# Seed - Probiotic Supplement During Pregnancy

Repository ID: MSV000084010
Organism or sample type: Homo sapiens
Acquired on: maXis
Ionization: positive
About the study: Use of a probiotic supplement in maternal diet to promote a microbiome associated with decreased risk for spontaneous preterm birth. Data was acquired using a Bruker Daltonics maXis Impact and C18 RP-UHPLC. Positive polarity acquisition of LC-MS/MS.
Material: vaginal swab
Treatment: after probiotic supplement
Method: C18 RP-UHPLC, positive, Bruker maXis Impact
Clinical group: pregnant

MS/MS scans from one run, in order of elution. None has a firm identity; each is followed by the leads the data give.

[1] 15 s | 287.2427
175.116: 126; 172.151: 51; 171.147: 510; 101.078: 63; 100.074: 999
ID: [M+H]+ of C14H30N4O2, probably N1,N12-Diacetylspermine, CC(=O)NCCCNCCCCNCCCNC(C)=O.
Assigned peaks: 175.116 C6H15N4O2+ | 171.147 C9H19N2O+ (*CCCCNCCCNC(C)=O) | 100.074 C5H10NO+ (*CCCNC(C)=O)
Chance of each structure for C14H30N4O2 [M+H]+: N1,N12-Diacetylspermine, CC(=O)NCCCNCCCCNCCCNC(C)=O (0.71) | something else (0.29)

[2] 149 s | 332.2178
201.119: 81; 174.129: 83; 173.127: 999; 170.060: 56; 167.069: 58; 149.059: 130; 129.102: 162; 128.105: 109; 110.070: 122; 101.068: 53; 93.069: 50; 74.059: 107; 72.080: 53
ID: C15H30N3O5+; most likely C15H29N3O5 as [M+H]+. No structure assigned.
Assigned peaks: 173.127 C8H17N2O2+ | 170.060 C11H8NO+ | 167.069 C9H11O3+ | 149.059 C9H9O2+ | 129.102 C6H13N2O+ | 128.105 C7H14NO+ | 110.070 C5H8N3+ | 101.068 C4H9N2O+ | 93.069 C7H9+ | 74.059 C3H8NO+ | 72.080 C4H10N+
Chance of each structure for C15H29N3O5 [M+H]+: Thr-Val-Leu, CC(C)CC(NC(=O)C(NC(=O)C(N)C(C)O)C(C)C)C(=O)O (0.21) | Thr-Val-Ile, CCC(C)C(NC(=O)C(NC(=O)C(N)C(C)O)C(C)C)C(=O)O (0.09) | something else (0.70)

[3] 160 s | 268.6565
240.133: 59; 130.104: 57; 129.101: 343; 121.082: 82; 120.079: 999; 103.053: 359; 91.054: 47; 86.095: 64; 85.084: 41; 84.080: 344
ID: No formula scored well. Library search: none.

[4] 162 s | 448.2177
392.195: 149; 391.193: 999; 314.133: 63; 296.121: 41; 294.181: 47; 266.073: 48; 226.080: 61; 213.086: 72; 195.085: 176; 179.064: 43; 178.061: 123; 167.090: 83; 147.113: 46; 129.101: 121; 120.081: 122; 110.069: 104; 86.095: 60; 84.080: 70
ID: Small ions: 86.095 C5H12N+, 84.080 C5H10N+. No formula scored well. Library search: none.

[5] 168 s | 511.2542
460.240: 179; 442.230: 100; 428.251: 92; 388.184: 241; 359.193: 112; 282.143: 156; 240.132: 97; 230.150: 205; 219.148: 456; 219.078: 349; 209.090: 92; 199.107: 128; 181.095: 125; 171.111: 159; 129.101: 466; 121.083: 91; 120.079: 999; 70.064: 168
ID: Small ions: 70.064 C4H8N+. Commonly read as 70.064 (proline immonium), though other structures fit. No formula scored well. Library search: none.

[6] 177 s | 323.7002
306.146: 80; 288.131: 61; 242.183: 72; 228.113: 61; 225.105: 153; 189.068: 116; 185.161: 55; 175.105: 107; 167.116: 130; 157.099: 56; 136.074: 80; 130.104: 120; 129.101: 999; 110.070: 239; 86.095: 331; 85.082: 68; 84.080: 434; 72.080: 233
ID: Small ions: 86.095 C5H12N+, 84.080 C5H10N+, 72.080 C4H10N+. Commonly read as 86.095 (leucine or isoleucine immonium), 84.080 (lysine or pipecolate immonium), though other structures fit. No formula scored well. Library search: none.

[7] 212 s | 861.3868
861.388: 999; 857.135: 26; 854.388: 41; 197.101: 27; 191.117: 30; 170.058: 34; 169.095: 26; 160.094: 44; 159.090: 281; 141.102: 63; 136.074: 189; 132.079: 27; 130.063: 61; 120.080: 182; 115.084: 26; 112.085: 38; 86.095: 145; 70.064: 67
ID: Small ions: 120.080 C8H10N+, 115.084 C5H11N2O+, 86.095 C5H12N+, 70.064 C4H8N+. Commonly read as 120.080 (phenylalanine immonium), 86.095 (leucine or isoleucine immonium), 70.064 (proline immonium), though other structures fit. No formula scored well. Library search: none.

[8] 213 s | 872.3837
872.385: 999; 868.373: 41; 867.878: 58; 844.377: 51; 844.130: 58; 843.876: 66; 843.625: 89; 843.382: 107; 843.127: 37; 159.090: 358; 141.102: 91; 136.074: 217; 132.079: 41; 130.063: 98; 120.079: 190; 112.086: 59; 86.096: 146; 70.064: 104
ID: Small ions: 141.102 C7H13N2O+, 86.096 C5H12N+, 70.064 C4H8N+. Commonly read as 86.096 (leucine or isoleucine immonium), 70.064 (proline immonium), though other structures fit. No formula scored well. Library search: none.
